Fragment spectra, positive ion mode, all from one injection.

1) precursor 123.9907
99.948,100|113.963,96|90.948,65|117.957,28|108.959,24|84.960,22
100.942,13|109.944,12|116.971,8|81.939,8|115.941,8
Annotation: Reads as inorganic or metal-containing ion. Retention 15.0 min.

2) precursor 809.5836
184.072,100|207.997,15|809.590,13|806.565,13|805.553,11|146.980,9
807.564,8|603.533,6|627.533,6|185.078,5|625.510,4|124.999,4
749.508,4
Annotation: Best ion formula, uncertain: C46H83NO8P+. The selected precursor is its M+1 isotope peak. Retention 14.7 min.

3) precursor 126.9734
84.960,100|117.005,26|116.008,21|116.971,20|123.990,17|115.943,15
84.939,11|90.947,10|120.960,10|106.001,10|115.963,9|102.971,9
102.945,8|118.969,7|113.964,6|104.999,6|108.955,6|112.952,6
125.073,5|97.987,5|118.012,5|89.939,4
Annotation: Reads as inorganic or metal-containing ion. Retention 15.0 min.

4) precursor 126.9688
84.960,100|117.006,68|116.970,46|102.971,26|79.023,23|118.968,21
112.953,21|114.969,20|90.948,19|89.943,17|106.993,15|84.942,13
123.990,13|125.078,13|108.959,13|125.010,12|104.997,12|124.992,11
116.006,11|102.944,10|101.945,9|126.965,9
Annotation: Reads as inorganic or metal-containing ion. Retention 15.0 min.

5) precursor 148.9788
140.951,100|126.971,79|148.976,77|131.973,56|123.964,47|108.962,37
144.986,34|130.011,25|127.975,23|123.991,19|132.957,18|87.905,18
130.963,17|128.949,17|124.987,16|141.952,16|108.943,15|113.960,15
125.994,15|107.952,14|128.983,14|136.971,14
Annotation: Reads as inorganic or metal-containing ion. Retention 15.0 min.

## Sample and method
Source: Mus musculus
Acquired on: maXis
Preparation in this study: Tissue and fecal extracts in solvent, with extraction solvent blanks, pooled QC and dilution series; LC-MS on a maXis QTOF.
Project: CalTech murine model autism study
Keywords: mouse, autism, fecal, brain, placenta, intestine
